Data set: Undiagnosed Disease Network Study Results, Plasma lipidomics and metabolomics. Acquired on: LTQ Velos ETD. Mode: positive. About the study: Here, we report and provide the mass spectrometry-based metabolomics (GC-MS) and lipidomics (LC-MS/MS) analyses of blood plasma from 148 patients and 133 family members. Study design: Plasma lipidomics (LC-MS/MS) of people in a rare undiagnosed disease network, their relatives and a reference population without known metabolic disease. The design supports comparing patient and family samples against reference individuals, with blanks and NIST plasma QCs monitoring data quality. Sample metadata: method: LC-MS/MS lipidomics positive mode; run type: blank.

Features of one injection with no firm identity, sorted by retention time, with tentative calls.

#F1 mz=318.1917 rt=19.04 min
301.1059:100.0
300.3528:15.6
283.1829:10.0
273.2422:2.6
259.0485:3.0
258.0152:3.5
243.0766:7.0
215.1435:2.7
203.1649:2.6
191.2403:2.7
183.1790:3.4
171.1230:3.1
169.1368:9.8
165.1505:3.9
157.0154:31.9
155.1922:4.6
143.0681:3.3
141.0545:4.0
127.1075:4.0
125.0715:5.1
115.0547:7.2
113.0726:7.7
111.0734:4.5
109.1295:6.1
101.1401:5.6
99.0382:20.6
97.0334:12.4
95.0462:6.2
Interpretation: Ion formula C15H28NO6+; adduct and structure open. This scan alone may not settle the call. Some main peaks are unassigned, so the spectrum may be mixed.

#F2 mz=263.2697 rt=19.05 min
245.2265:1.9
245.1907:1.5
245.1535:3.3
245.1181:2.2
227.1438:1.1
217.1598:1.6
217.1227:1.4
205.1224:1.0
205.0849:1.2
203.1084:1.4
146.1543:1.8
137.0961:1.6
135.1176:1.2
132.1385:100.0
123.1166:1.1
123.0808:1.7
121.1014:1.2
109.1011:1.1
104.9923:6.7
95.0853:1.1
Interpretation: Tentative composition C14H35N2O2+. Confidence 0.74.
Peak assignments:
  132.1385 C7H18NO+

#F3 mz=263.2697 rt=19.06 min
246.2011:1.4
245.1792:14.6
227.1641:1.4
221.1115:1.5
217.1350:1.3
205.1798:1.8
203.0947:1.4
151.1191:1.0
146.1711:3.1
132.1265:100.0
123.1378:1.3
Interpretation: Tentative composition C14H35N2O2+. This scan alone may not settle the call. Confidence 0.72.

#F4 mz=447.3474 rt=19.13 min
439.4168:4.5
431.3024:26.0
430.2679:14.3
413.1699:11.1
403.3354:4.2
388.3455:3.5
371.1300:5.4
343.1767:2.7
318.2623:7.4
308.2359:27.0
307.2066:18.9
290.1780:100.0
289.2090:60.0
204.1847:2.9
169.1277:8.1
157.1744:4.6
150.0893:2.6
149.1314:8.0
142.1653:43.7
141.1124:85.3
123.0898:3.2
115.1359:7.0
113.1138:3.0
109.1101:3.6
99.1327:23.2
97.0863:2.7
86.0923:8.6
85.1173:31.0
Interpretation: Tentative composition C28H47O4+. This scan alone may not settle the call. Some main peaks are unassigned, so the spectrum may be mixed.

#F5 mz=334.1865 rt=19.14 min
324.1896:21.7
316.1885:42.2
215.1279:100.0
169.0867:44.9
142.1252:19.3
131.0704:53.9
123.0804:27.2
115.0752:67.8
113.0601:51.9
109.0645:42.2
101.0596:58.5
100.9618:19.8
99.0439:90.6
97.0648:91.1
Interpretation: Fragments with one fitting formula: 131.0704 C6H11O3+, 123.0804 C8H11O+, 115.0752 C6H11O2+, 113.0601 C6H9O2+, 109.0645 C7H9O+, 101.0596 C5H9O2+, 99.0439 C5H7O2+, 97.0648 C6H9O+. Candidate ion formulas, none certain: C15H28NO7+ (score 0.34, explains 73%).

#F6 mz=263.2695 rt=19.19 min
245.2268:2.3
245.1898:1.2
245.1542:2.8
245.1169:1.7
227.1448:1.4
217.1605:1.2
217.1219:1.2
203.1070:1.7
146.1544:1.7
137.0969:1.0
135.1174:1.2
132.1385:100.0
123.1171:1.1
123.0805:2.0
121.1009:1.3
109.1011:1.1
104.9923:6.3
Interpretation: Tentative composition C14H35N2O2+. Confidence 0.74.
Peak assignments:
  132.1385 C7H18NO+

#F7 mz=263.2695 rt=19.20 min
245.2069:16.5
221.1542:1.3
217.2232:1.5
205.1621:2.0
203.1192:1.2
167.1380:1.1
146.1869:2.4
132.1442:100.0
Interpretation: Tentative composition C14H35N2O2+. This scan alone may not settle the call. Some main peaks are unassigned, so the spectrum may be mixed.

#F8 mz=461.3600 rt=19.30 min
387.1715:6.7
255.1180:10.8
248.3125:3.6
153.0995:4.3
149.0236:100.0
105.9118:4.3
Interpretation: Ion C29H49O4+, likely [M+H]+ of C29H48O4; structure open. Likely class: Benzene and substituted derivatives. Confidence 0.91.
Possible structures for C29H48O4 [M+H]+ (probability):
  1-O-decyl 2-O-undecyl benzene-1,2-dicarboxylate, CCCCCCCCCCCOC(=O)c1ccccc1C(=O)OCCCCCCCCCC: 16%
  2-henicosoxycarbonylbenzoic acid, CCCCCCCCCCCCCCCCCCCCCOC(=O)c1ccccc1C(=O)O: 10%
  2-O-heptan-2-yl 1-O-tetradecyl benzene-1,2-dicarboxylate, CCCCCCCCCCCCCCOC(=O)c1ccccc1C(=O)OC(C)CCCCC: 3%
  none of these: 71%
Peak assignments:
  149.0236 C8H5O3+

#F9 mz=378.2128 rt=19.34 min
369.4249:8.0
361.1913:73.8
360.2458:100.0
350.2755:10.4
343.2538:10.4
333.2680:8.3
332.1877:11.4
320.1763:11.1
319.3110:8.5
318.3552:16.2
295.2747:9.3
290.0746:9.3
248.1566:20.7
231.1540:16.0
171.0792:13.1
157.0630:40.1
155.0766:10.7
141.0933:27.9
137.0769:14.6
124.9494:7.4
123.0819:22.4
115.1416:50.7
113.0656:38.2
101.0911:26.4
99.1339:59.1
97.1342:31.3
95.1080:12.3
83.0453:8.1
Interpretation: No confident match or formula.

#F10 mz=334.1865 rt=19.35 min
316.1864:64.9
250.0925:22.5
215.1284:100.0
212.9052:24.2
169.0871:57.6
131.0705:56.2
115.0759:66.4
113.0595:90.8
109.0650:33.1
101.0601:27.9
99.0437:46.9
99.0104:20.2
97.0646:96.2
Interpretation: Fragments with one fitting formula: 131.0705 C6H11O3+, 115.0759 C6H11O2+, 113.0595 C6H9O2+, 109.0650 C7H9O+, 101.0601 C5H9O2+, 99.0437 C5H7O2+, 97.0646 C6H9O+. Candidate ion formulas, none certain: C15H28NO7+ (score 0.12, explains 73%).

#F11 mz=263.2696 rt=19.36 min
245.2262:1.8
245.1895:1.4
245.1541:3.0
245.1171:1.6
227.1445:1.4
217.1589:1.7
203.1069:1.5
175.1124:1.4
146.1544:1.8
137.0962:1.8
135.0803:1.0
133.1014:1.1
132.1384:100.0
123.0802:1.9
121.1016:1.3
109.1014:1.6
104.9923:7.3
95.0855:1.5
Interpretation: Tentative composition C14H35N2O2+. Confidence 0.74.
Peak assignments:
  132.1384 C7H18NO+

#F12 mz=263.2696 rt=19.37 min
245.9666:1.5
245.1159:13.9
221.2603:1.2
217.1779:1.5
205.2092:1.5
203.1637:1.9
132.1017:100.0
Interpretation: Tentative composition C14H35N2O2+. This scan alone may not settle the call. Confidence 0.73.
Peak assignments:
  132.1017 C6H14NO2+

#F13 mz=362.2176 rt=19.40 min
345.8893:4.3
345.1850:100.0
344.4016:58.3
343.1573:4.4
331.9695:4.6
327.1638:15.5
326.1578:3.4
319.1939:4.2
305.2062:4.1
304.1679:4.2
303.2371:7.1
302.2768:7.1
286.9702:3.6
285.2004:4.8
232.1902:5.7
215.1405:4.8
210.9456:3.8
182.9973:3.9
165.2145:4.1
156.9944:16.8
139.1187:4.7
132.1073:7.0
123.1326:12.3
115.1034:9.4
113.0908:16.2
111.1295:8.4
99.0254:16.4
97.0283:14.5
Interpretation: Tentative composition C17H32NO7+. This scan alone may not settle the call.

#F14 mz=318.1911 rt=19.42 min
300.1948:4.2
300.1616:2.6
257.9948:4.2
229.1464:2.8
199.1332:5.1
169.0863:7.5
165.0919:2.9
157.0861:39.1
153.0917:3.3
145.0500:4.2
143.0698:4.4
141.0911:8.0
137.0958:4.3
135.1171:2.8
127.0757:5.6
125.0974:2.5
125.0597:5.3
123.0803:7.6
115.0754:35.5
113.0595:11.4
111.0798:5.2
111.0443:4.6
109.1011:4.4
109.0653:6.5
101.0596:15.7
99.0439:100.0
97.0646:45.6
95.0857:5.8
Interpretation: Ion C15H28NO6+, likely [M+NH4]+ of C15H24O6; structure open. Confidence 0.87.
Possible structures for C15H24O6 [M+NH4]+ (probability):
  CC=COC1C(C2COC(C)(C)O2)OC2OC(C)(C)OC21: 11%
  none of these: 89%
Peak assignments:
  95.0857 C7H11+
  97.0646 C6H9O+
  99.0439 C5H7O2+
  101.0596 C5H9O2+
  109.0653 C7H9O+
  109.1011 C8H13+
  111.0443 C6H7O2+
  111.0798 C7H11O+
  113.0595 C6H9O2+
  115.0754 C6H11O2+
  123.0803 C8H11O+
  125.0597 C7H9O2+
  127.0757 C7H11O2+
  137.0958 C9H13O+
  141.0911 C8H13O2+
  143.0698 C7H11O3+
  145.0500 C6H9O4+
  157.0861 C8H13O3+
  169.0863 C9H13O3+
  199.1332 C11H19O3+

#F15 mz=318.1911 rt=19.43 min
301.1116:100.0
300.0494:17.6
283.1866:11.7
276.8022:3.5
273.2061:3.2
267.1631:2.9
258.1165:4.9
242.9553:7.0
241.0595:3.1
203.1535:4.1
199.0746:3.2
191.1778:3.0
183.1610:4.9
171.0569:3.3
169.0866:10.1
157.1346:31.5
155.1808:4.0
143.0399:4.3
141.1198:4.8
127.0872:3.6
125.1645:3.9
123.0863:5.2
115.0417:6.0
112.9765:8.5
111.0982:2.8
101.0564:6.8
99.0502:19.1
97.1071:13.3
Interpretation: Ion formula C15H28NO6+; adduct and structure open. This scan alone may not settle the call. Some main peaks are unassigned, so the spectrum may be mixed.
